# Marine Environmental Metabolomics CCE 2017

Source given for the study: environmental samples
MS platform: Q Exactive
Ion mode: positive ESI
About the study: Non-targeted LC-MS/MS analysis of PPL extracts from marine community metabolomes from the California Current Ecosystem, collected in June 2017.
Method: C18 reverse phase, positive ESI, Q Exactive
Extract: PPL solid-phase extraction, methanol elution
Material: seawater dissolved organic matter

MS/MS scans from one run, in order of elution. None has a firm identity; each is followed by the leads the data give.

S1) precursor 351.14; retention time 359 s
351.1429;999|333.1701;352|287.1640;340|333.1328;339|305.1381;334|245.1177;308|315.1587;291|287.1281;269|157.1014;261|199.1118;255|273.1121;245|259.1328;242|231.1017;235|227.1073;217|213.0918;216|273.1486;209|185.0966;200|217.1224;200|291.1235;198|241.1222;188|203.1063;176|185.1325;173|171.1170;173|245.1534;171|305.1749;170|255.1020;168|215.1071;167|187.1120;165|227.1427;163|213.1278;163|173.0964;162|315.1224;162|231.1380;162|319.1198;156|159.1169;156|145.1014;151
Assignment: Probably not a sample metabolite as such: calcium adduct ion, CaC18H28O2Cl+. (p = 0.57)

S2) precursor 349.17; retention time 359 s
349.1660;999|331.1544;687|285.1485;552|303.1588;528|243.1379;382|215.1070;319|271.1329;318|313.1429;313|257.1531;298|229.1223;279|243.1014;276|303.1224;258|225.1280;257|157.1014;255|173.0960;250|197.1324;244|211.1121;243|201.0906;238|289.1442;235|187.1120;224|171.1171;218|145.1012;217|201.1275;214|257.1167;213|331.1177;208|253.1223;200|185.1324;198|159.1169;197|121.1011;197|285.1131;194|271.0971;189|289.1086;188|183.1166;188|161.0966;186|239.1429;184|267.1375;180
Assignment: By mass alone: 159.1169 C12H15+, 121.1011 C9H13+. No confident formula. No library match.

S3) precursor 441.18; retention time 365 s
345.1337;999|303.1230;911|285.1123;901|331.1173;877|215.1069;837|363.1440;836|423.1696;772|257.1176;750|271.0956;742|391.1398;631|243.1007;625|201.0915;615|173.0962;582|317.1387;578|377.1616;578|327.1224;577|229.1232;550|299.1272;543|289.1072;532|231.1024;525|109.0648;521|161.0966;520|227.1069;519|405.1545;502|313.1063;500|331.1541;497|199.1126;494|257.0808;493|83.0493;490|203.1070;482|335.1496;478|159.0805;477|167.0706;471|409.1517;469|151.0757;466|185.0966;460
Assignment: Probably not a sample metabolite as such: calcium adduct ion, CaC17H36NO7Cl+. (p = 0.68)

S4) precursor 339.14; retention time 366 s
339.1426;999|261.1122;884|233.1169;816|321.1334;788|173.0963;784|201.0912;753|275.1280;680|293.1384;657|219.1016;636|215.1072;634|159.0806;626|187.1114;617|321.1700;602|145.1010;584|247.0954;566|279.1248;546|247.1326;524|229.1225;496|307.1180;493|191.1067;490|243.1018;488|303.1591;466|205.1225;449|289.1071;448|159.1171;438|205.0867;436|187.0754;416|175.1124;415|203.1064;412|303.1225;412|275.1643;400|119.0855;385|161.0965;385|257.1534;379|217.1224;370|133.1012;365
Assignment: Probably not a sample metabolite as such: calcium adduct ion, CaC17H28O2Cl+. (p = 0.50)

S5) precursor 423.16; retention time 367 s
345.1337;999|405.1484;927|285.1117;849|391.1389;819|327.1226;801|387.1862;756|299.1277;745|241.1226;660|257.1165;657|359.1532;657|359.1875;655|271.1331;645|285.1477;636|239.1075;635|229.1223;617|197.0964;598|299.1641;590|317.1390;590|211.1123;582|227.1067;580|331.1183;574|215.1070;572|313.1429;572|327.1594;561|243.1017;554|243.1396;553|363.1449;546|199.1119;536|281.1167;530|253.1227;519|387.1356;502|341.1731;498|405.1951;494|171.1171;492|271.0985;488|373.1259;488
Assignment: Probably not a sample metabolite as such: calcium adduct ion, CaC16H33NO7S+. (p = 0.82)

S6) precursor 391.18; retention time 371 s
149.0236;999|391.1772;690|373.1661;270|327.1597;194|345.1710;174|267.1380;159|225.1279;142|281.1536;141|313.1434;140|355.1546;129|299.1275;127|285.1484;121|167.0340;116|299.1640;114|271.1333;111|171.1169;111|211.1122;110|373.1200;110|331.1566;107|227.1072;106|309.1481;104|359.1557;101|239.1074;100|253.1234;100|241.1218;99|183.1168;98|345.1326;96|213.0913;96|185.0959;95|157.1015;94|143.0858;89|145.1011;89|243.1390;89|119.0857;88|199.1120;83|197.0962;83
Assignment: By mass alone: 143.0858 C11H11+, 119.0857 C9H11+. No confident formula. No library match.

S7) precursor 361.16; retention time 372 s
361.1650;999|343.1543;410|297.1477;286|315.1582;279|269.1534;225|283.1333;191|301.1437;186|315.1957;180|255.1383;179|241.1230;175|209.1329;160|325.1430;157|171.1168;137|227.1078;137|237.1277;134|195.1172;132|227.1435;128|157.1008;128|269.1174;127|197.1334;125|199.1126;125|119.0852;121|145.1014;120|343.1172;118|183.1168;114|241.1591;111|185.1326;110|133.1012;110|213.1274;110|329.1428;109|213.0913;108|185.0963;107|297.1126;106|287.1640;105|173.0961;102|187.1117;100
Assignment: By mass alone: 133.1012 C10H13+, 119.0852 C9H11+. No confident formula. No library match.

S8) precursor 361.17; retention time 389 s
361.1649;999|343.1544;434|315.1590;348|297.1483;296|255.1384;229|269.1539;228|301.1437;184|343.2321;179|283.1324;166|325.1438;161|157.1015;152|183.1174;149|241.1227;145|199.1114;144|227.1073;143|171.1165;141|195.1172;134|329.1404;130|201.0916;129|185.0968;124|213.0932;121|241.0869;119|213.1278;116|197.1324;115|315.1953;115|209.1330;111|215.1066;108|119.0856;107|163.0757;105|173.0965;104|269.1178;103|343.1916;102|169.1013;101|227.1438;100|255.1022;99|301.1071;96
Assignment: By mass alone: 169.1013 C13H13+, 119.0856 C9H11+. No confident formula. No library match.

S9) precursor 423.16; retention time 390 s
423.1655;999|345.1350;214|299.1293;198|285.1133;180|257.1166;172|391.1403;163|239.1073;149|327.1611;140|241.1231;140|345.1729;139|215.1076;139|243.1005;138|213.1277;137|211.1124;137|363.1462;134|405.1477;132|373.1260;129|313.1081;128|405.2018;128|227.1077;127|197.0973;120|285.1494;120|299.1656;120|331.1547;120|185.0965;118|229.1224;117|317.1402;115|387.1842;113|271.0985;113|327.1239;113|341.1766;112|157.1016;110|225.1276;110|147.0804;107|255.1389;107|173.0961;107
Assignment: Probably not a sample metabolite as such: calcium adduct ion, CaC16H33NO7S+. (p = 0.60)

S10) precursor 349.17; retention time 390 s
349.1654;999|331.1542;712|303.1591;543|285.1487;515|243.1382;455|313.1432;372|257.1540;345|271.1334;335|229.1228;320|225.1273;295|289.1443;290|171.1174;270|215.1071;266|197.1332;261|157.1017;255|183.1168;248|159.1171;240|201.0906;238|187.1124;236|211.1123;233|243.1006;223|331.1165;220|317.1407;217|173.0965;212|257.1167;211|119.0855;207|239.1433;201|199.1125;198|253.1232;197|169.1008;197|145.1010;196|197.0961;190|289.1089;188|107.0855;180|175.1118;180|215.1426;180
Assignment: By mass alone: 169.1008 C13H13+, 159.1171 C12H15+, 119.0855 C9H11+, 107.0855 C8H11+. No confident formula. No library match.

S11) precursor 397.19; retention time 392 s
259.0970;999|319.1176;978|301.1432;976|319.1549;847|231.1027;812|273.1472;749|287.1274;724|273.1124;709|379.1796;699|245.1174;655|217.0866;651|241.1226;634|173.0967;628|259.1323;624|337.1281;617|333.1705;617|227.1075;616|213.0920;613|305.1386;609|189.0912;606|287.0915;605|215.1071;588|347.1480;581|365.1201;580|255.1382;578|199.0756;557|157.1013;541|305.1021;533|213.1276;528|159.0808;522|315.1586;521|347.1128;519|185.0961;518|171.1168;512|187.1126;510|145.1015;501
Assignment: Probably not a sample metabolite as such: calcium adduct ion, CaC16H36NO5Cl+. (p = 0.63)

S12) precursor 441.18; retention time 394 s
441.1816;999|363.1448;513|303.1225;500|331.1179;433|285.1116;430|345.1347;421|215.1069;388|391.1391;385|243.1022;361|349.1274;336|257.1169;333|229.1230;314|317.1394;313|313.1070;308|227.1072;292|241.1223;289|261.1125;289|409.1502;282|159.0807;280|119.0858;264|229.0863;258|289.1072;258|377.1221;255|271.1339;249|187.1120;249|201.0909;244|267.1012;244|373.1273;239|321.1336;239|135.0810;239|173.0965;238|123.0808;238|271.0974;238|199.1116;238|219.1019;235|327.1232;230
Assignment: Probably not a sample metabolite as such: calcium adduct ion, CaC17H36NO7Cl+. (p = 0.68)

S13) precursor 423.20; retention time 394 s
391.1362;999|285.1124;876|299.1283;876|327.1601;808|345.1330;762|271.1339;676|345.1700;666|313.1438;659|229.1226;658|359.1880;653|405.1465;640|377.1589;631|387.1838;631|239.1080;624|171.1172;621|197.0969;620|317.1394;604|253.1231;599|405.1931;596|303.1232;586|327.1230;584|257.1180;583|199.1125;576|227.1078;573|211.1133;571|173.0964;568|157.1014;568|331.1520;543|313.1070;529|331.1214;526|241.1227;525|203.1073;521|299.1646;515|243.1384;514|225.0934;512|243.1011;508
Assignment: Probably not a sample metabolite as such: calcium adduct ion, CaC16H35N2O8+. (p = 0.58)

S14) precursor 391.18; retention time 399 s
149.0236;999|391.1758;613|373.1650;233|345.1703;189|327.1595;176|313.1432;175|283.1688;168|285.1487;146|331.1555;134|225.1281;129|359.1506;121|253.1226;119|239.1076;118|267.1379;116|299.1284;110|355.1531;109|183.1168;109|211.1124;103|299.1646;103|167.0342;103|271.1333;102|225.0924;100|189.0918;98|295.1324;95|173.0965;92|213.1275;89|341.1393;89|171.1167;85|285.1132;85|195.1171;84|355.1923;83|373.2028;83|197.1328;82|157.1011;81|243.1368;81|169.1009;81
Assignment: By mass alone: 169.1009 C13H13+. No confident formula. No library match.

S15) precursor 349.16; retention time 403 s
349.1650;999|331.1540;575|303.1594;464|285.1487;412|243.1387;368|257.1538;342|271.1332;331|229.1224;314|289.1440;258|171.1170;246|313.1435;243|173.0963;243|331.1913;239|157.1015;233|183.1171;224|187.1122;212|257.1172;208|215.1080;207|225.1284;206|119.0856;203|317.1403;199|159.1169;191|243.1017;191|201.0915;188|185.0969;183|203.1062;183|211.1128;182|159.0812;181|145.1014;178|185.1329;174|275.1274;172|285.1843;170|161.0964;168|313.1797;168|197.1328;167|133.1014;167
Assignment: Probably not a sample metabolite as such: calcium adduct ion, CaC14H31NO4S+. (p = 0.60)

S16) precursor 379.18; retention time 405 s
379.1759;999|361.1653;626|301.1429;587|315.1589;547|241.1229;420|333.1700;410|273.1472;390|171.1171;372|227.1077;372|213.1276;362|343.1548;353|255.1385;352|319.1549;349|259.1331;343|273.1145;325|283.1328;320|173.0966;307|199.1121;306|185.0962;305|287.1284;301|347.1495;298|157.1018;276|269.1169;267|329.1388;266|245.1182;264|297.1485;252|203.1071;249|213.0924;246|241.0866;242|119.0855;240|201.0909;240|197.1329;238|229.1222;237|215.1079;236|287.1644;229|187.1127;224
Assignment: Probably not a sample metabolite as such: calcium adduct ion, CaC16H34NO4Cl+. (p = 0.55)
